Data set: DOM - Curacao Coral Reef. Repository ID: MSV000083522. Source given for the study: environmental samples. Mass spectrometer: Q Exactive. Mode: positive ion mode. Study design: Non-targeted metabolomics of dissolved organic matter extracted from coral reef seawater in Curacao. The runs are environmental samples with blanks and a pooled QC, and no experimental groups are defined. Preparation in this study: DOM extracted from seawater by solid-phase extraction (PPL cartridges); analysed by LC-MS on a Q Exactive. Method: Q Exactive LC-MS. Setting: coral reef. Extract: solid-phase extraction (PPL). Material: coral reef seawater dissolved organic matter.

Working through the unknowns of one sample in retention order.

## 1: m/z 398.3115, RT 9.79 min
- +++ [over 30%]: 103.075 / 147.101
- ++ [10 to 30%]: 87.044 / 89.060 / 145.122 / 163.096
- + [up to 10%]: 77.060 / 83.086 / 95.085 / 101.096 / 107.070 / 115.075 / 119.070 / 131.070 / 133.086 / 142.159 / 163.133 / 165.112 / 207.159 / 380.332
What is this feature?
C19H44NO7+; most likely C19H40O7 as [M+NH4]+. No structure assigned. Likely class: Organooxygen compounds. Estimated probability 0.77.
Peaks:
- 87.044 C4H7O2+
- 89.060 C4H9O2+
- 101.096 C6H13O+
- 103.075 C5H11O2+
- 115.075 C6H11O2+
- 133.086 C6H13O3+
- 145.122 C8H17O2+
- 147.101 C7H15O3+
- 163.096 C7H15O4+

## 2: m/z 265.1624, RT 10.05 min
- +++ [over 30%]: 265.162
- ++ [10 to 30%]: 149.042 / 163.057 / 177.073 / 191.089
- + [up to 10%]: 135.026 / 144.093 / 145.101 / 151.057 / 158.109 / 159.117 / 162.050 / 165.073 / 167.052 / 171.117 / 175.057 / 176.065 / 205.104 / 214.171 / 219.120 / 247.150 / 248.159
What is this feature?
Tentative composition C16H25OS+. Estimated probability 0.89.
Peaks:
- 135.026 C8H7S+ (loss of C8H18O)
- 145.101 C11H13+ (loss of C5H12OS)
- 149.042 C9H9S+ (loss of C7H16O)
- 151.057 C9H11S+ (loss of C7H14O)
- 159.117 C12H15+ (loss of C4H10OS)
- 163.057 C10H11S+ (loss of C6H14O)
- 165.073 C10H13S+ (loss of C6H12O)
- 167.052 C9H11OS+ (loss of C7H14)
- 177.073 C11H13S+ (loss of C5H12O)
- 191.089 C12H15S+ (loss of C4H10O)
- 205.104 C13H17S+ (loss of C3H8O)
- 219.120 C14H19S+ (loss of C2H6O)
- 248.159 C16H24S+•
- 265.162 C16H25OS+ precursor

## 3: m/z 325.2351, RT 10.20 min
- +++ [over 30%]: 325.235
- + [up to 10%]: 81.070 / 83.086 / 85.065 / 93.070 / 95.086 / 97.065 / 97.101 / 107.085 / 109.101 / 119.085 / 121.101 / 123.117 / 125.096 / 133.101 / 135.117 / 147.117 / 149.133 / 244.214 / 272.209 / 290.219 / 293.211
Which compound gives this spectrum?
Small ions: 125.096 C8H13O+, 123.117 C9H15+, 121.101 C9H13+, 119.085 C9H11+, 109.101 C8H13+, 107.085 C8H11+, 97.101 C7H13+, 97.065 C6H9O+, 95.086 C7H11+, 93.070 C7H9+, 85.065 C5H9O+, 83.086 C6H11+, 81.070 C6H9+.
